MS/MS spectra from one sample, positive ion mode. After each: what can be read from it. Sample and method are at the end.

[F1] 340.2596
228.1787 (154) | 227.1752 (1000) "C12H23N2O2+ (loss of C6H11NO)" | 209.1649 (177) "C12H21N2O+ (loss of C6H13NO2)" | 114.0912 (118) "C6H12NO+" | 96.0811 (63) "C6H10N+"
Annotation: Ion formula probably C18H34N3O3+. (p = 0.66). Retention time: 1.6 min.
Possible structures for C18H33N3O3 [M+H]+ (probability): O=C1CCCCCNC(=O)CCCCCNC(=O)CCCCCN1 45%; not listed 55%

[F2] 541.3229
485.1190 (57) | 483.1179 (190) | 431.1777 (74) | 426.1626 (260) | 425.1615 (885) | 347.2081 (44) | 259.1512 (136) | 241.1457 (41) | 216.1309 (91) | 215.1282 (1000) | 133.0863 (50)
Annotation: The ion is C25H49O12+. This scan alone may not settle the call. Some main peaks are unassigned, so the spectrum may be mixed. Retention time: 4.5 min.

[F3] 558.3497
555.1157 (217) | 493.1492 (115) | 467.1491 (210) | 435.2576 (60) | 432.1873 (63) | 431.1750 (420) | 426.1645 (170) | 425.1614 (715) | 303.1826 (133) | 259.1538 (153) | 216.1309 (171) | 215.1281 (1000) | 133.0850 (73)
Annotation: Ion formula probably C25H52NO12+. This scan alone may not settle the call. Some main peaks are unassigned, so the spectrum may be mixed. Retention time: 4.5 min.

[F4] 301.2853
241.2356 (113) | 240.2330 (1000) "C15H30NO+ (loss of C2H7NO)" | 183.1754 (114) | 95.0866 (48)
Annotation: Likely lauramidopropyl dimethylamine oxide, CCCCCCCCCCCC(=O)NCCC[N+](C)(C)[O-] or a close isomer (C17H36N2O2, [M+H]+). Class: Fatty Acyls. (p = 0.76). Retention time: 5.4 min.
Possible structures for C17H36N2O2 [M+H]+ (probability): lauramidopropyl dimethylamine oxide, CCCCCCCCCCCC(=O)NCCC[N+](C)(C)[O-] 76%; not listed 24%

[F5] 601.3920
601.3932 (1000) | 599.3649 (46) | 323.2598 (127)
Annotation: Ion formula probably C38H54N2O2P+. This scan alone may not settle the call. (p = 0.78). Retention time: 5.7 min.

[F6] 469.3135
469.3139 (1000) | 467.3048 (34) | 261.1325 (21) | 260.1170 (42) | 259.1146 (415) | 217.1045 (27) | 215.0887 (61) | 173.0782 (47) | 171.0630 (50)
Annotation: Tentative formulas, best first: C24H46NaO7+ 0.44. Retention time: 6.0 min.

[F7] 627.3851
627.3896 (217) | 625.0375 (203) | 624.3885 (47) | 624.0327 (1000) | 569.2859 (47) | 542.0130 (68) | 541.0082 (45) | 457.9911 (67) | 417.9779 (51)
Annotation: Ion formula probably C33H51N6O6+. This scan alone may not settle the call. Some main peaks are unassigned, so the spectrum may be mixed. Retention time: 6.6 min.

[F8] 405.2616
405.2612 (388) "C22H38NaO5+ (precursor)" | 402.3574 (41) | 284.2693 (330) | 283.2632 (1000) "C18H35O2+ (loss of C4H3NaO3)"
Annotation: [M+Na]+ of C22H38O5; best candidate, uncertain: misoprostol, CCCCC(C)(O)CC=CC1C(O)CC(=O)C1CCCCCCC(=O)OC. (p = 0.58). Retention time: 6.8 min.
Possible structures for C22H38O5 [M+Na]+ (probability): misoprostol, CCCCC(C)(O)CC=CC1C(O)CC(=O)C1CCCCCCC(=O)OC 58%; not listed 42%

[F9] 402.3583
402.3579 (105) "C23H48NO4+ (precursor)" | 284.2677 (229) | 283.2631 (1000) "C18H35O2+ (loss of C5H13NO2)"
Annotation: Likely 2-hexadecanoyloxyethyl-bis(2-hydroxyethyl)-methylazanium, CCCCCCCCCCCCCCCC(=O)OCC[N+](C)(CCO)CCO or a close isomer (C23H48NO4, [M]+). (p = 0.70). Retention time: 6.8 min.
Possible structures (probability): 2-hexadecanoyloxyethyl-bis(2-hydroxyethyl)-methylazanium, CCCCCCCCCCCCCCCC(=O)OCC[N+](C)(CCO)CCO as [M]+ 70%; 2-[2-[2-(methylamino)ethoxy]ethoxy]ethyl hexadecanoate, CCCCCCCCCCCCCCCC(=O)OCCOCCOCCNC as [M+H]+ 3%; not listed 27%

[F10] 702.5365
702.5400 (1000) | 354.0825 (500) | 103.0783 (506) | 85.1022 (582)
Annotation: The ion is C35H76NO12+. This scan alone may not settle the call. Retention time: 7.8 min.

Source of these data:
Source given for the study: Marine Sediment
Mass spectrometer: impact
Study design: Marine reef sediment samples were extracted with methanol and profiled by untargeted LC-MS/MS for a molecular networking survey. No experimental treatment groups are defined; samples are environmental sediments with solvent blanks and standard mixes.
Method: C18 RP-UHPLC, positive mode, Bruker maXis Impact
Extract: 50% methanol
Material: marine reef sediment
Data set: SEED Sediment Samples Dec 2018
